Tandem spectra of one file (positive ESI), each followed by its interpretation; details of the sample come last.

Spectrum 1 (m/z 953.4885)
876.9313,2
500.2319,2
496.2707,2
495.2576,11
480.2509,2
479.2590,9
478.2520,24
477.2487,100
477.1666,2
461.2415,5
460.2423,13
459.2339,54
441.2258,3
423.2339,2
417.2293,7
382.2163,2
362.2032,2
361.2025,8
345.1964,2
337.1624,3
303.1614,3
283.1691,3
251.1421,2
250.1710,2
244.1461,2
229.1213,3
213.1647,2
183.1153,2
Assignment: Tentative composition C52H73O16+. (p = 0.79). Retention 3.4 min.
Assigned peaks: m/z 361.2025 C21H29O5+; m/z 417.2293 C24H33O6+; m/z 459.2339 C33H31O2+; m/z 477.2487 C26H37O8+; m/z 479.2590 C33H35O3+; m/z 495.2576 C26H39O9+

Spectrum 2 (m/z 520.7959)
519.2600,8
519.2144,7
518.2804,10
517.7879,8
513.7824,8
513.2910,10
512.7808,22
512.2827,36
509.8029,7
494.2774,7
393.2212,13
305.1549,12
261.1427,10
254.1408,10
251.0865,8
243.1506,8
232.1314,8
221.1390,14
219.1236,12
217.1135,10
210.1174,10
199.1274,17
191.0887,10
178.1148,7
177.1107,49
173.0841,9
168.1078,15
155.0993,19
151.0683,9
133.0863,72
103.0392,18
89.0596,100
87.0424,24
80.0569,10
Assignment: Fragments with one fitting formula: 103.0392 C4H7O3+, 89.0596 C4H9O2+. Formula: undetermined. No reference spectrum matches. Retention 3.5 min.

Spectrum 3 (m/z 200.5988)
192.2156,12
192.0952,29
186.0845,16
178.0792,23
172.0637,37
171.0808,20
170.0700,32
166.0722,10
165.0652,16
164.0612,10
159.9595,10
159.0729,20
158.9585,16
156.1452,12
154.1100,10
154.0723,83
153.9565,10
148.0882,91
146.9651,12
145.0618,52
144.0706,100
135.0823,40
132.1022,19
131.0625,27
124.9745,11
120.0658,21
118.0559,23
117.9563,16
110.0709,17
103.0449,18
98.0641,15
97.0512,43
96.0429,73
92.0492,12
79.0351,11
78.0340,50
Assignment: Formula: undetermined. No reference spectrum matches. Retention 3.3 min.

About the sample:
Species: Homo sapiens
MS platform: maXis impact HD
Study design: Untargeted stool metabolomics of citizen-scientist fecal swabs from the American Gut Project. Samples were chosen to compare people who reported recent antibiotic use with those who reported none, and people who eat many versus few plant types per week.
Material: stool (fecal swab)
Method: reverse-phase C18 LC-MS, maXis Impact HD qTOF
Extract: 90% ethanol-water
Data set: American Gut Phase 1 - Metabolomics
Repository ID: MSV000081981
